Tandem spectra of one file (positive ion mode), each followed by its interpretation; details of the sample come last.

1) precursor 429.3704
{"peak_list": [[429.3712, 100.0, "C29H49O2+ (precursor)"], [411.3593, 2.3, "C29H47O+ loss of H2O"], [401.3380, 1.1], [383.3310, 5.0, "C27H43O+ loss of C2H6O"], [373.3047, 0.9], [371.1690, 1.2], [371.0542, 9.4], [329.0056, 1.2], [235.0637, 1.3], [234.9891, 1.7], [219.1373, 1.6, "C14H19O2+"], [205.1225, 3.0, "C13H17O2+"], [195.0363, 7.0], [191.1068, 1.9, "C12H15O2+"], [177.0915, 1.7, "C11H13O2+"], [175.1110, 1.4, "C12H15O+"], [165.0905, 17.7, "C10H13O2+"], [163.1116, 3.6, "C11H15O+"], [149.0963, 1.5, "C10H13O+"], [137.0958, 0.8, "C9H13O+"], [116.9666, 1.3], [59.0626, 1.8]]}
Interpretation: C29H49O2+; most likely C29H48O2 as [M+H]+. No structure assigned. Likely class: Prenol lipids. It comes off at 732 s.
Chance of each structure for C29H48O2 [M+H]+: Cc1c(C)c2c(c(C)c1O)CCC(C)(C=CCC(C)CCCC(C)CCCC(C)C)O2, p=25%; C=C(C)C(CCC(C)CCCC(C)C)CCC1(C)CCc2c(C)c(O)c(C)c(C)c2O1, p=3%; not listed, p=72%

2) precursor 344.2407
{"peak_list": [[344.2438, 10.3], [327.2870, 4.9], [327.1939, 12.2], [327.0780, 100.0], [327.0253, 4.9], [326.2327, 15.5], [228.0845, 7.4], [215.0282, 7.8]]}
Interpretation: Best ion formula, uncertain: C18H34NO5+. The call may need more than this one scan. Much of the strong signal is not assigned to this ion. It comes off at 676 s.

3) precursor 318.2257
{"peak_list": [[318.2260, 79.3, "C16H32NO5+ (precursor)"], [300.2174, 100.0, "C16H30NO4+ loss of H2O"], [283.2613, 47.3], [283.1901, 10.5, "C16H27O4+ loss of H2O + NH3"], [282.2052, 95.7, "C16H28NO3+ loss of 2 H2O"], [265.2504, 12.1], [265.1793, 6.3, "C16H25O3+ loss of 2 H2O + NH3"], [259.0625, 50.8], [247.2390, 10.4], [236.2026, 7.2], [225.1806, 8.8], [207.1747, 24.7, "C14H23O+"], [189.1639, 38.1, "C14H21+"], [147.1183, 6.6], [133.0993, 9.4], [123.1172, 6.1, "C9H15+"], [119.0857, 6.8, "C9H11+"], [109.1021, 11.4, "C8H13+"], [107.0843, 8.5], [95.0874, 8.4], [81.0708, 7.7, "C6H9+"], [76.0412, 19.0]]}
Interpretation: Best ion formula, uncertain: C16H32NO5+. It comes off at 1023 s.

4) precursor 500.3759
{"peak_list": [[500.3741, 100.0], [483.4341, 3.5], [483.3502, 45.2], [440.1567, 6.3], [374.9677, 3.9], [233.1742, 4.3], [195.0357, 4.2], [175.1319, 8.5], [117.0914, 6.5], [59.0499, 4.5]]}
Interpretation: Tentative formulas, best first: C28H54NO4S+ (score 0.42, explains 64%). Mass differences fit NH3 to 483.3502. By mass alone: 117.0914 C6H13O2+, 59.0499 C3H7O+. It comes off at 912 s.

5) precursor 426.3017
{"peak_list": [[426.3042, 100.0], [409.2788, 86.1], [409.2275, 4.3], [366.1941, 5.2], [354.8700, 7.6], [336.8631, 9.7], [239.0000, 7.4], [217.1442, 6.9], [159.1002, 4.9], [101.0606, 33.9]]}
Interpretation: Tentative formulas, best first: C24H44NO3S+ (score 0.29, explains 36%). By mass alone: 101.0606 C5H9O2+. It comes off at 904 s.

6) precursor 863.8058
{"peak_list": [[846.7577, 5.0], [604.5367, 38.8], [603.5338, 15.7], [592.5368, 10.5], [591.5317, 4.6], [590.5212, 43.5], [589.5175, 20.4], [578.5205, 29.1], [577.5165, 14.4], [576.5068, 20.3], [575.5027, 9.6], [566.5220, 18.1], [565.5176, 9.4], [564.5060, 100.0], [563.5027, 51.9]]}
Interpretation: Best ion formula, uncertain: C55H107O6+. A better scan would help confirm this. It comes off at 635 s.

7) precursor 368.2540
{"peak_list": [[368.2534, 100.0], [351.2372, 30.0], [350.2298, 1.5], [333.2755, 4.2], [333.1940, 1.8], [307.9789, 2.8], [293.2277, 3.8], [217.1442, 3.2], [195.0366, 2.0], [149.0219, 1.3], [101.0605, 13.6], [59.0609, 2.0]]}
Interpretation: By mass alone: 101.0605 C5H9O2+, 59.0609 C2H7N2+. It comes off at 728 s.

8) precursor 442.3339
{"peak_list": [[442.3387, 83.3, "C21H48NO8+ (precursor)"], [425.3094, 100.0, "C21H45O8+ loss of NH3"], [384.2441, 5.0], [382.1882, 9.3], [357.1425, 8.4], [233.1732, 9.2, "C12H25O4+"], [175.1309, 9.2], [117.0913, 10.6, "C6H13O2+"], [59.0513, 10.1]]}
Interpretation: [M+NH4]+ of C21H44O8; best candidate, uncertain: PPG (7), CC(O)COC(C)COC(C)COC(C)COC(C)COC(C)COC(C)CO. A better scan would help confirm this. It comes off at 956 s.
Chance of each structure for C21H44O8 [M+NH4]+: PPG (7), CC(O)COC(C)COC(C)COC(C)COC(C)COC(C)COC(C)CO, p=59%; not listed, p=41%

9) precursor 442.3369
{"peak_list": [[442.3372, 100.0, "C21H48NO8+ (precursor)"], [425.3096, 98.3, "C21H45O8+ loss of NH3"], [407.2201, 6.6], [384.3190, 13.1], [384.2460, 9.8], [384.2320, 10.6], [382.1973, 10.0], [360.3285, 5.4], [357.1411, 6.8], [233.1724, 9.4], [175.1308, 13.3], [117.0910, 11.9, "C6H13O2+"], [59.0525, 9.8]]}
Interpretation: [M+NH4]+ of C21H44O8; best candidate, uncertain: PPG (7), CC(O)COC(C)COC(C)COC(C)COC(C)COC(C)COC(C)CO. A better scan would help confirm this. It comes off at 678 s.
Chance of each structure for C21H44O8 [M+NH4]+: PPG (7), CC(O)COC(C)COC(C)COC(C)COC(C)COC(C)COC(C)CO, p=56%; not listed, p=44%

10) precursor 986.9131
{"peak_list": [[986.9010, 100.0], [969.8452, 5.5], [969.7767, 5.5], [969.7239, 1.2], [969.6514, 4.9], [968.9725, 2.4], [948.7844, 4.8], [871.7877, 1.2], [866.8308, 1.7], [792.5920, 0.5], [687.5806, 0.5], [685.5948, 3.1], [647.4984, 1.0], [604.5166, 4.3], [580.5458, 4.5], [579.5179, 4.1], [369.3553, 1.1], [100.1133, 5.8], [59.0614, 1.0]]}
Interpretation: Best ion formula, uncertain: C63H120NO6+. A better scan would help confirm this. It comes off at 656 s.

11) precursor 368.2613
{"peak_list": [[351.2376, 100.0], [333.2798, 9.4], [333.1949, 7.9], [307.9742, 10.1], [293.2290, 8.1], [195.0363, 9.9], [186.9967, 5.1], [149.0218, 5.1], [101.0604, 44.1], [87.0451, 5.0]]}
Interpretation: Tentative formulas, best first: C17H38NO7+ (score 0.42, explains 39%). By mass alone: 101.0604 C5H9O2+. It comes off at 809 s.

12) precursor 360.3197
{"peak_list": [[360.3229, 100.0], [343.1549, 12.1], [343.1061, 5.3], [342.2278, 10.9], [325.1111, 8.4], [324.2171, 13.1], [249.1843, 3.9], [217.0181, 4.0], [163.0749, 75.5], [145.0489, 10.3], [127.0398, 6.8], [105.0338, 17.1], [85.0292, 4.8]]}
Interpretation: Tentative formulas, best first: C19H42N3O3+ (score 0.35, explains 39%). By mass alone: 127.0398 C6H7O3+, 85.0292 C4H5O2+. It comes off at 960 s.

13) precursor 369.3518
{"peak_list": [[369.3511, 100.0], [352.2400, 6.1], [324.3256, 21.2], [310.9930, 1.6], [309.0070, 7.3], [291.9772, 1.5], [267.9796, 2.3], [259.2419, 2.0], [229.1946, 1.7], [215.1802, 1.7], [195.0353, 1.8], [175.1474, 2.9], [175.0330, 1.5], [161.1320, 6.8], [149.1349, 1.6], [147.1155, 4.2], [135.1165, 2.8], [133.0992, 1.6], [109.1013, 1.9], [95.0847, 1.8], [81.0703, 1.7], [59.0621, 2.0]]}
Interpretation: Best ion formula, uncertain: C27H45+. The call may need more than this one scan. It comes off at 724 s.

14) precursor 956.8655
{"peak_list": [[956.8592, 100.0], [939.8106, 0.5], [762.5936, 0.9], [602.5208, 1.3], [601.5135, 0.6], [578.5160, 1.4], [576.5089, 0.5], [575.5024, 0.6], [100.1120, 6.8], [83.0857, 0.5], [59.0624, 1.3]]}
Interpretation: By mass alone: 100.1120 C6H14N+, 83.0857 C6H11+. It comes off at 628 s.

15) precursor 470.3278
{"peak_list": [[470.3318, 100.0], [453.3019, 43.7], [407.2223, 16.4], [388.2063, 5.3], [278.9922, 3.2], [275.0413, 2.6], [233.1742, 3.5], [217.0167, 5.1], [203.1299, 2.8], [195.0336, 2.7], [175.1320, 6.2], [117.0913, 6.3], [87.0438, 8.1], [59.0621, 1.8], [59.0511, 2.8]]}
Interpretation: Mass differences fit NH3 to 453.3019. By mass alone: 117.0913 C6H13O2+, 87.0438 C4H7O2+. It comes off at 877 s.

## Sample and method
Sample origin: Homo sapiens
This injection: treatment: aromatase inhibitor therapy; clinical group: no significant arthralgia, stayed on therapy; method: positive mode; time: 3 months; material: serum
Dataset: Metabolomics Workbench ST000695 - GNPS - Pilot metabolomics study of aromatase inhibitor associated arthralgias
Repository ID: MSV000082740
